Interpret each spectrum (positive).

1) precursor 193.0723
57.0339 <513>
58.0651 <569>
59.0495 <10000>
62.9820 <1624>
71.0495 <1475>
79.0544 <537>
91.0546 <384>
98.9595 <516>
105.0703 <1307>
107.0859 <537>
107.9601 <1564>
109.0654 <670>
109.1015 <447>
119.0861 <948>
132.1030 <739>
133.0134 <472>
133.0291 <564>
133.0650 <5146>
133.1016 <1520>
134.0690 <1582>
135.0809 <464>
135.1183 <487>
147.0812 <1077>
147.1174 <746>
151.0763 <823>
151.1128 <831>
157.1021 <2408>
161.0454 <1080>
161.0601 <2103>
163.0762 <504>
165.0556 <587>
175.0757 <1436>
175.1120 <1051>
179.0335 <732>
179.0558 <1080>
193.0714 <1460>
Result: Precursor loses CH4O to 161.0454. By mass alone: 161.0454 C6H9O5+, 119.0861 C9H11+, 71.0495 C4H7O+, 59.0495 C3H7O+, 58.0651 C3H8N+, 57.0339 C3H5O+. No confident formula. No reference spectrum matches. Eluted at 10.6 min.

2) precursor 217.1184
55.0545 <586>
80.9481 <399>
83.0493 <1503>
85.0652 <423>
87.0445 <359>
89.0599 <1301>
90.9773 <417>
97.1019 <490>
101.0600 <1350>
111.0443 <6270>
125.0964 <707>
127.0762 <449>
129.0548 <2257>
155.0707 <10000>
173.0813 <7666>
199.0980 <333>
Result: By mass alone: 173.0813 C8H13O4+, 155.0707 C8H11O3+, 129.0548 C6H9O3+, 125.0964 C8H13O+, 111.0443 C6H7O2+, 101.0600 C5H9O2+, 89.0599 C4H9O2+, 83.0493 C5H7O+, 55.0545 C4H7+. Ranked ion formulas (unconfirmed): C9H17N2O4+, score 0.27. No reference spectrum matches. Eluted at 10.6 min.

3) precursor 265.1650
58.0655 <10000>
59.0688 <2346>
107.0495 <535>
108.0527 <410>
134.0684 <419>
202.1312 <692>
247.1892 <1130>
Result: Best ion formula, uncertain: C12H25O6+. A better scan would help confirm this. Some main peaks are unassigned, so the spectrum may be mixed. Eluted at 10.8 min.

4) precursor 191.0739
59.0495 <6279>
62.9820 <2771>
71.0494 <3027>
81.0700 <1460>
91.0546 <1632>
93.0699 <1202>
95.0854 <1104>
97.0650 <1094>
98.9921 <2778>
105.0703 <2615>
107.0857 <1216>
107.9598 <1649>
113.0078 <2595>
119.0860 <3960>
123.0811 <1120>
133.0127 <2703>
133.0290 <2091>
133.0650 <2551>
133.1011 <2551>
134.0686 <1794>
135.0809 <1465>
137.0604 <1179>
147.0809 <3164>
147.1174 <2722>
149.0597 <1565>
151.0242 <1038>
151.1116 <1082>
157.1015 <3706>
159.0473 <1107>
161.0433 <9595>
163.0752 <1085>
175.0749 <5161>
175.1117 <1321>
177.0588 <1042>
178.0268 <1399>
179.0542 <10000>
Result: Precursor loses CH4O to 159.0473. By mass alone: 97.0650 C6H9O+, 95.0854 C7H11+, 81.0700 C6H9+, 71.0494 C4H7O+, 59.0495 C3H7O+. No confident formula. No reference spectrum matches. Eluted at 10.8 min.

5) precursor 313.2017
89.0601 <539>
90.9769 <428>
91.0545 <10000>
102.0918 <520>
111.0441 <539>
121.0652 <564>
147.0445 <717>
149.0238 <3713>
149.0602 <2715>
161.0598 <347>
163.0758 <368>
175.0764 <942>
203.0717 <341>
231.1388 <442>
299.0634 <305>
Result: Best ion formula, uncertain: C17H29O5+. This spectrum alone may not be enough to confirm it. (p = 0.54). Eluted at 10.8 min.
Peaks:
  91.0545 = C7H7+
  111.0441 = C6H7O2+
  121.0652 = C8H9O+ (loss of C9H20O4)
  147.0445 = C9H7O2+ (loss of C8H22O3)
  149.0238 = C8H5O3+ (loss of C9H24O2)
  149.0602 = C9H9O2+ (loss of C8H20O3)
  231.1388 = C15H19O2+ (loss of C2H10O3)

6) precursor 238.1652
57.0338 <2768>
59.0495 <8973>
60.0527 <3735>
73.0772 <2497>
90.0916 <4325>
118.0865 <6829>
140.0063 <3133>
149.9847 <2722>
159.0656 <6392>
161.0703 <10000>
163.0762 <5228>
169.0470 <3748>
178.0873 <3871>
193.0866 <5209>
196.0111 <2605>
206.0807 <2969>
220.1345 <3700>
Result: By mass alone: 118.0865 C5H12NO2+, 90.0916 C4H12NO+, 59.0495 C3H7O+. No confident formula. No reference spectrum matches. Eluted at 10.9 min.

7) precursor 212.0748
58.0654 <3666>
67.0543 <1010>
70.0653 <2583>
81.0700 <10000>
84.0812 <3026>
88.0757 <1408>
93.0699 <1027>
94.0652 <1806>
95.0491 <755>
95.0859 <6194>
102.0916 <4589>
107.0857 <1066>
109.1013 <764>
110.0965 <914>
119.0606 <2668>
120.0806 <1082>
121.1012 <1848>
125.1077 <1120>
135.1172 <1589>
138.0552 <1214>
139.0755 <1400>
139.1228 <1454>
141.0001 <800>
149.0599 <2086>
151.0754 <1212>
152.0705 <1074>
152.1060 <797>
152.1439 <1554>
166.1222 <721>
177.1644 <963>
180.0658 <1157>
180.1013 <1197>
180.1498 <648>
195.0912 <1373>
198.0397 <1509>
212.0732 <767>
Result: Best ion formula, uncertain: C10H14NO2S+. This spectrum alone may not be enough to confirm it. (p = 0.81). Eluted at 10.9 min.
Possible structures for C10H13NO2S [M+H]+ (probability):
  1-(benzenesulfonyl)pyrrolidine, O=S(=O)(c1ccccc1)N1CCCC1 (54%)
  not listed (46%)
Peaks:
  58.0654 = C3H8N+ (loss of C7H6O2S)
  67.0543 = C5H7+ (loss of C5H7NO2S)
  70.0653 = C4H8N+ (loss of C6H6O2S)
  81.0700 = C6H9+ (loss of C4H5NO2S)
  84.0812 = C5H10N+ (loss of C5H4O2S)
  88.0757 = C4H10NO+ (loss of C6H4OS)
  93.0699 = C7H9+ (loss of C3H5NO2S)
  94.0652 = C6H8N+ (loss of C4H6O2S)
  95.0491 = C6H7O+ (loss of C4H7NOS)
  95.0859 = C7H11+ (loss of C3H3NO2S)
  107.0857 = C8H11+ (loss of C2H3NO2S)
  109.1013 = C8H13+ (loss of C2HNO2S)
  110.0965 = C7H12N+ (loss of C3H2O2S)
  120.0806 = C8H10N+ (loss of C2H4O2S)
  121.1012 = C9H13+ (loss of CHNO2S)
  138.0552 = C7H8NO2+ (loss of C3H6S)
  139.0755 = C8H11O2+ (loss of C2H3NS)
  141.0001 = C6H5O2S+ (loss of C4H9N)
  149.0599 = C9H9O2+ (loss of CH5NS)
  151.0754 = C9H11O2+ (loss of CH3NS)
  152.0705 = C8H10NO2+ (loss of C2H4S)
  212.0732 = C10H14NO2S+ precursor

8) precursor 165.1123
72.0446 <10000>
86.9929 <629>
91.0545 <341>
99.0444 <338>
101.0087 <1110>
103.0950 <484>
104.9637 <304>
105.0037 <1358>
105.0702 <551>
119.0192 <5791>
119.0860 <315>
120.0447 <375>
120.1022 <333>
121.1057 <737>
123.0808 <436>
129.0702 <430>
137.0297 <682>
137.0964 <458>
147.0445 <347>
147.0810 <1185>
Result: No confident formula. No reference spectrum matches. Eluted at 10.9 min.

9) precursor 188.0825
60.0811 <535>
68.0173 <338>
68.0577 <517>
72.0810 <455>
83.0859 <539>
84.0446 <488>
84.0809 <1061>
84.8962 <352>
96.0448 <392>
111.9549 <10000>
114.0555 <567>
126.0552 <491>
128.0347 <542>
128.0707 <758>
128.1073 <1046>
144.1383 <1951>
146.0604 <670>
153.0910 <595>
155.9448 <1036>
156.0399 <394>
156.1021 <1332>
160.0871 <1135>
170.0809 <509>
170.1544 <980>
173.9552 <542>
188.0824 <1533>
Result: Precursor loses CO to 160.0871. By mass alone: 160.0871 C9H10N3+, 128.1073 C7H14NO+, 84.0809 C5H10N+, 83.0859 C6H11+, 60.0811 C3H10N+. No confident formula. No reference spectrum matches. Eluted at 11.0 min.

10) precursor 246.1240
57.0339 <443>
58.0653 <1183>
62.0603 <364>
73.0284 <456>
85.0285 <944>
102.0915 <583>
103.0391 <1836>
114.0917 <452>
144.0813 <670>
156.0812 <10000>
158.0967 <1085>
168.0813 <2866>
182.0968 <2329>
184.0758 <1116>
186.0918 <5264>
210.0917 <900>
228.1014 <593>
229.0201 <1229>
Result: By mass alone: 158.0967 C11H12N+, 156.0812 C11H10N+, 144.0813 C10H10N+, 102.0915 C5H12NO+, 85.0285 C4H5O2+, 58.0653 C3H8N+. Ranked ion formulas (unconfirmed): C13H16N3O2+, score 0.22. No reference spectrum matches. Eluted at 11.0 min.

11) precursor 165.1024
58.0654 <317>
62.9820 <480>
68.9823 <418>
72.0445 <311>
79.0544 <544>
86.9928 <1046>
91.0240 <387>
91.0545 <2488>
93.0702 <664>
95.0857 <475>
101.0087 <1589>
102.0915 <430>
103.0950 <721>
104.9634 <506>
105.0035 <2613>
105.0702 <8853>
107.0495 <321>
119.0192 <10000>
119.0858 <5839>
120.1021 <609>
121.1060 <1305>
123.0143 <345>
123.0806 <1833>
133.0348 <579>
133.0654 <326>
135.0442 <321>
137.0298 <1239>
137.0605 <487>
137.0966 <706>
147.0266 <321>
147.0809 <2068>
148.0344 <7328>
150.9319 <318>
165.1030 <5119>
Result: The ion is C9H13N2O+. Eluted at 11.1 min.

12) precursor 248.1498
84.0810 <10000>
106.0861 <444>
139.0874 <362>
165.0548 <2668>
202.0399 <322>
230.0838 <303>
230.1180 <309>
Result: Best ion formula, uncertain: C11H22NO5+. This spectrum alone may not be enough to confirm it. (p = 0.54). Eluted at 11.1 min.
Possible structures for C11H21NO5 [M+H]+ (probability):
  7-[bis(2-hydroxyethyl)amino]-7-oxoheptanoic acid, O=C(O)CCCCCC(=O)N(CCO)CCO (13%)
  O=C(O)CCCCCC(=O)OCCNCCO (in silico) (4%)
  not listed (83%)
Peaks:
  84.0810 = C5H10N+ (loss of C6H12O5)
  106.0861 = C4H12NO2+ (loss of C7H10O3)

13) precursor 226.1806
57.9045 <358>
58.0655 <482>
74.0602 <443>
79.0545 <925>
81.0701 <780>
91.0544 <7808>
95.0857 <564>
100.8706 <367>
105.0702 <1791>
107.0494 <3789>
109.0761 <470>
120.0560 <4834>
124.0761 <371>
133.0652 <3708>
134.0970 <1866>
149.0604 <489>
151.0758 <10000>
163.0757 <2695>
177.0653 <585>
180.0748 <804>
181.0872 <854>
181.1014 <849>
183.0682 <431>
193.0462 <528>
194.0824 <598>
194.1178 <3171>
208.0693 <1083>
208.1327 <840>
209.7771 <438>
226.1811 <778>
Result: Best ion formula, uncertain: C13H24NO2+. This spectrum alone may not be enough to confirm it. Eluted at 11.2 min.

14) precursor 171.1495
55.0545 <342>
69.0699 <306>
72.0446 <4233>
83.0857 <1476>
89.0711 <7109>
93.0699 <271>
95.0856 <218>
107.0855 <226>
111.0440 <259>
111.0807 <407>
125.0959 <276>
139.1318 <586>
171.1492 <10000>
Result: [M+H]+ of C9H18N2O; best candidate, uncertain: 3-Cyclohexyl-1,1-dimethylurea, CN(C)C(=O)NC1CCCCC1. (p = 0.64). Eluted at 11.2 min.
Possible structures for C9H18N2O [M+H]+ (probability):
  3-Cyclohexyl-1,1-dimethylurea, CN(C)C(=O)NC1CCCCC1 (64%)
  not listed (36%)
Peaks:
  55.0545 = C4H7+ (loss of C5H12N2O)
  69.0699 = C5H9+ (loss of C4H10N2O)
  72.0446 = C3H6NO+ (loss of C6H13N)
  83.0857 = C6H11+ (loss of C3H8N2O)
  89.0711 = C3H9N2O+ (loss of C6H10)
  111.0807 = C7H11O+ (loss of C2H8N2)
  171.1492 = C9H19N2O+ precursor

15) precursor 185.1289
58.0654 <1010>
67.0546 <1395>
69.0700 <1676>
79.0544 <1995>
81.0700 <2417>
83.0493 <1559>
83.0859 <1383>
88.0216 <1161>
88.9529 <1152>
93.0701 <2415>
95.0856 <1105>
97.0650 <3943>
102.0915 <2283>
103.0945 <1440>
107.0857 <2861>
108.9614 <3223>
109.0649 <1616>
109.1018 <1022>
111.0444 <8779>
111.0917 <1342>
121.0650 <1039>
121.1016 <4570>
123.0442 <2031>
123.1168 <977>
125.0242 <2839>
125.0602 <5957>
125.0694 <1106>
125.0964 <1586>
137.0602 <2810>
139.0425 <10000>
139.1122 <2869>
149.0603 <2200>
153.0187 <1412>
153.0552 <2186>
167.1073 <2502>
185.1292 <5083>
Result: Best ion formula, uncertain: C9H17N2O2+. This spectrum alone may not be enough to confirm it. (p = 0.74). Eluted at 11.2 min.
Peaks:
  58.0654 = C3H8N+ (loss of C6H9NO2)
  67.0546 = C5H7+ (loss of C4H10N2O2)
  69.0700 = C5H9+ (loss of C4H8N2O2)
  79.0544 = C6H7+ (loss of C3H10N2O2)
  81.0700 = C6H9+ (loss of C3H8N2O2)
  83.0493 = C5H7O+ (loss of C4H10N2O)
  83.0859 = C6H11+ (loss of C3H6N2O2)
  93.0701 = C7H9+ (loss of C2H8N2O2)
  95.0856 = C7H11+ (loss of C2H6N2O2)
  97.0650 = C6H9O+ (loss of C3H8N2O)
  102.0915 = C5H12NO+ (loss of C4H5NO)
  107.0857 = C8H11+ (loss of CH6N2O2)
  109.0649 = C7H9O+ (loss of C2H8N2O)
  109.1018 = C8H13+ (loss of CH4N2O2)
  111.0444 = C6H7O2+ (loss of C3H10N2)
  111.0917 = C6H11N2+ (loss of C3H6O2)
  121.0650 = C8H9O+ (loss of CH8N2O)
  125.0602 = C7H9O2+ (loss of C2H8N2)
  125.0964 = C8H13O+ (loss of CH4N2O)
  185.1292 = C9H17N2O2+ precursor

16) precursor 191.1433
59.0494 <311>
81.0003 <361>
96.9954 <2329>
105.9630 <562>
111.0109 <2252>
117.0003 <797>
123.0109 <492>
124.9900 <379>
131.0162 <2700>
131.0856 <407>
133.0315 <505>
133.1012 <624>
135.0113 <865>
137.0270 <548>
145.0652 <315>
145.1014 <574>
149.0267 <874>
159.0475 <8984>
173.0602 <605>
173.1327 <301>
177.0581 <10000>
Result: Best ion formula, uncertain: C13H19O+. Some main peaks are unassigned, so the spectrum may be mixed. Eluted at 11.3 min.

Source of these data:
Instrument: Q Exactive
Preparation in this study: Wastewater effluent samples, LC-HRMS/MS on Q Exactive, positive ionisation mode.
Method: positive mode LC-MS/MS Q Exactive
Material: wastewater effluent
Dataset: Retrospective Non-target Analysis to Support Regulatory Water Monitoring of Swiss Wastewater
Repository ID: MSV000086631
